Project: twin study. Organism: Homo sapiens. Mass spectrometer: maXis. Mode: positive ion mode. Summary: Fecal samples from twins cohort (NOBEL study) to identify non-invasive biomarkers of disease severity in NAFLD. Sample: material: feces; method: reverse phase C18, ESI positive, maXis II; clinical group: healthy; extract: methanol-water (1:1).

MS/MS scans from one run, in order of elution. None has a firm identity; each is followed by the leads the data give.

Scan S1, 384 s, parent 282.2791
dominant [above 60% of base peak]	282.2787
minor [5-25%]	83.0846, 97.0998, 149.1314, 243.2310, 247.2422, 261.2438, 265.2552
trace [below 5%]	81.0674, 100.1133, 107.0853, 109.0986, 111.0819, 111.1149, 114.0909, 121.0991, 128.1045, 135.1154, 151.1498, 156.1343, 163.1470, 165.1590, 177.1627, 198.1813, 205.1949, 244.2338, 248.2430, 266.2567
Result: Ion formula C18H36NO+; adduct and structure open.

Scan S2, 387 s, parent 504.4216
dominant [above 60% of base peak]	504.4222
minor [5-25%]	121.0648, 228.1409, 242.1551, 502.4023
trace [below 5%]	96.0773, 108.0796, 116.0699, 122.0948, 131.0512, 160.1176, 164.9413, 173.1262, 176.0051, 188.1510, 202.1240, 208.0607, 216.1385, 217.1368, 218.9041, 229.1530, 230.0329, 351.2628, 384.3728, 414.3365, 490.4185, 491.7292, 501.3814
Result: Candidate ion formulas, none certain: C32H58NOS+, score 0.29. By mass alone: 121.0648 C8H9O+, 116.0699 C5H10NO2+, 108.0796 C7H10N+.

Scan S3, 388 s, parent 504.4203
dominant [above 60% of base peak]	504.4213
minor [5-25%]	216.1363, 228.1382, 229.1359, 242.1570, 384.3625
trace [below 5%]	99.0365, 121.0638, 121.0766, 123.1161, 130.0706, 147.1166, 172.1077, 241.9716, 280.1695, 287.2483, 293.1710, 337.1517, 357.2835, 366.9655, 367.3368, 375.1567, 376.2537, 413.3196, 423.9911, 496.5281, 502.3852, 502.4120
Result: By mass alone: 147.1166 C11H15+, 123.1161 C9H15+.

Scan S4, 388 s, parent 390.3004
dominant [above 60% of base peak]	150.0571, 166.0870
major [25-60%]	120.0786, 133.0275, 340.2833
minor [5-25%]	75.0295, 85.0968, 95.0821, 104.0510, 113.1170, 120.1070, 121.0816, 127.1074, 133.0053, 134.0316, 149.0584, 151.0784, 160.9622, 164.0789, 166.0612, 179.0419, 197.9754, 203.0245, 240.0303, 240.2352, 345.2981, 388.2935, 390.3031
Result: Ion formula C24H40NO3+; adduct and structure open. A better scan would help confirm this.

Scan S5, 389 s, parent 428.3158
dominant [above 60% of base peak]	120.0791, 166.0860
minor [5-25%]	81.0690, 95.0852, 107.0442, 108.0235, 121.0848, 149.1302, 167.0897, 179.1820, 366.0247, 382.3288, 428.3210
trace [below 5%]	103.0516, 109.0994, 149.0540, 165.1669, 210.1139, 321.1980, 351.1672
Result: Ion formula C27H42NO3+; adduct and structure open. A better scan would help confirm this.

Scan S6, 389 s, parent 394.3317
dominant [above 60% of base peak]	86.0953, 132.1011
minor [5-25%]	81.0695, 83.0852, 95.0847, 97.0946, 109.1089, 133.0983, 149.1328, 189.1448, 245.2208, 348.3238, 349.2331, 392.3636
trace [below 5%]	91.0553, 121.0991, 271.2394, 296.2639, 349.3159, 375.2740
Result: A weak lead: FA 18:2 amide of leucine, C24H43NO3, [M+H]+. A better scan would help confirm this.

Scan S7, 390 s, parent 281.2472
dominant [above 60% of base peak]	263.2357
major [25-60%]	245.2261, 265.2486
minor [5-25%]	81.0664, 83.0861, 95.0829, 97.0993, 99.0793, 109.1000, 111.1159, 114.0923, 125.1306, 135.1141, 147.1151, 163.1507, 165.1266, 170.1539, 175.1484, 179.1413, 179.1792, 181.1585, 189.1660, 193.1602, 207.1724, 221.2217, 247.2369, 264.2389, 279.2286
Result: Ion formula C18H33O2+; adduct and structure open.

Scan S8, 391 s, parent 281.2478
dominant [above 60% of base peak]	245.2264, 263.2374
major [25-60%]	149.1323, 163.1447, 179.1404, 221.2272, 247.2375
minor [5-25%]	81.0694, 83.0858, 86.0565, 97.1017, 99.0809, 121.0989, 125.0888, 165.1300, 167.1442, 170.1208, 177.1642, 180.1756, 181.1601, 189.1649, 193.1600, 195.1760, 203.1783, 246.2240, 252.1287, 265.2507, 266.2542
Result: Ion formula C18H33O2+; adduct and structure open.

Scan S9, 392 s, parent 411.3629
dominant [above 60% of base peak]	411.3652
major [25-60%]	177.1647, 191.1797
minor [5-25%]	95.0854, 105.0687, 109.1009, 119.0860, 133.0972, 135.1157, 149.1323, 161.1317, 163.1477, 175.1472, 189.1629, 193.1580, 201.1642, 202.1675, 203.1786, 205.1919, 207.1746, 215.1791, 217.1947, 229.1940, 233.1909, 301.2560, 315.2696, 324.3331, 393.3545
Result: By mass alone: 163.1477 C12H19+, 161.1317 C12H17+, 149.1323 C11H17+, 135.1157 C10H15+, 109.1009 C8H13+, 105.0687 C8H9+, 95.0854 C7H11+.

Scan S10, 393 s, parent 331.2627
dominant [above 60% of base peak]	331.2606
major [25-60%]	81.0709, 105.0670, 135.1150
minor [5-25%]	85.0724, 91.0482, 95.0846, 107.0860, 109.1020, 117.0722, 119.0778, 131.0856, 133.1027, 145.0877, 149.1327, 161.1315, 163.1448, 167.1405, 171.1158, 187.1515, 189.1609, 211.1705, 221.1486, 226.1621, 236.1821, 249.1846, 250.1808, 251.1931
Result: Ion formula C22H35O2+; adduct and structure open.

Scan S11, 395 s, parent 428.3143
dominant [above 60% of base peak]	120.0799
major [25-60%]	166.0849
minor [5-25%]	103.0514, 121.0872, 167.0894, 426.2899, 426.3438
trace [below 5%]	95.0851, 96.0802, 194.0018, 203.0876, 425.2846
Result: A weak lead: FA 18:2 amide of phenylalanine, C27H41NO3, [M+H]+. A better scan would help confirm this.

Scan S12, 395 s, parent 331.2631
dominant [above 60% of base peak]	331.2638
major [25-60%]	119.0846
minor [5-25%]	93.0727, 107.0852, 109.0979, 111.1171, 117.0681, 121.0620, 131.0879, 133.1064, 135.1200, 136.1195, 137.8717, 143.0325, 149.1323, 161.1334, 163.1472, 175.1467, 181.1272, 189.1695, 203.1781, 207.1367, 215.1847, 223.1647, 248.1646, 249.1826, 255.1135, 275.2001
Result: Ion formula C22H35O2+; adduct and structure open.

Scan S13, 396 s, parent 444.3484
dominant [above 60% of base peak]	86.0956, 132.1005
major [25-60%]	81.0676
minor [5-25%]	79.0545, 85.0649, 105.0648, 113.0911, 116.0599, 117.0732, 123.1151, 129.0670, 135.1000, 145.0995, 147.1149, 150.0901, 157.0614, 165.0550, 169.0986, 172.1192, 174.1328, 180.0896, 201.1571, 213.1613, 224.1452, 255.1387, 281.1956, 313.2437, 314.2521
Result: Likely formula C28H45NO3 ([M+H]+, ion C28H46NO3+).

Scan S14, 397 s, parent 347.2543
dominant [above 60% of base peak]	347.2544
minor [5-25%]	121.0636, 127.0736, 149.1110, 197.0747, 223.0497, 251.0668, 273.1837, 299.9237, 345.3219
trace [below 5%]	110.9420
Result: Ion formula probably C20H36NaO3+. Another ion of the same compound would help confirm this.

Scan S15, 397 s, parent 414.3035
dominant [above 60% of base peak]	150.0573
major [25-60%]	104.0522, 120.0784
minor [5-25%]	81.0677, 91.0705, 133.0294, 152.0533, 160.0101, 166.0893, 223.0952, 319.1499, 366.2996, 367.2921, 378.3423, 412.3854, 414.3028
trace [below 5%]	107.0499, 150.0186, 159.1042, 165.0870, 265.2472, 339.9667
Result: Likely formula C23H43NO3S ([M+H]+, ion C23H44NO3S+).

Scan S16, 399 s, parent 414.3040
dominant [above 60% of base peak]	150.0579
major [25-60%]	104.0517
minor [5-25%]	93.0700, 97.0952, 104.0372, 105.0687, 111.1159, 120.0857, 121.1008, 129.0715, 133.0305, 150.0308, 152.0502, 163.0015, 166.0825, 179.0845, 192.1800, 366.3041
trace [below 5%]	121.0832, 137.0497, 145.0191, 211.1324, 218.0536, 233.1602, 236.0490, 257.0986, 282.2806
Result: Likely the lipid FA 18:1 amide of methionine (C23H43NO3S, [M+H]+).

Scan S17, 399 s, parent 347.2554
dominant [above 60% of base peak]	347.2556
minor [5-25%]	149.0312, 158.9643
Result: Ion formula probably C22H35O3+. A better scan would help confirm this.

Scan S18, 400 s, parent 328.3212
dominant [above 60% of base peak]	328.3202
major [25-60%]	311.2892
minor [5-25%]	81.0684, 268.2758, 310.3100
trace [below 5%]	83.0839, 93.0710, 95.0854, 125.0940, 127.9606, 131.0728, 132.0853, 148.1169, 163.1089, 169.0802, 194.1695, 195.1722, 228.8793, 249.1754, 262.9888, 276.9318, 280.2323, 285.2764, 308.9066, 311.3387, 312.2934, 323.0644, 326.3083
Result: Ion formula C20H42NO2+; adduct and structure open.

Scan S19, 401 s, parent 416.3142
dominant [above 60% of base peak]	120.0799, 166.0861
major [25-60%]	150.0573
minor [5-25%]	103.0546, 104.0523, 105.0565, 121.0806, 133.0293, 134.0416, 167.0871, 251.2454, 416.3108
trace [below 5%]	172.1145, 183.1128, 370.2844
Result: By mass alone: 166.0861 C9H12NO2+, 120.0799 C8H10N+, 103.0546 C8H7+. Commonly read as 120.0799 (phenylalanine immonium), though other structures fit.
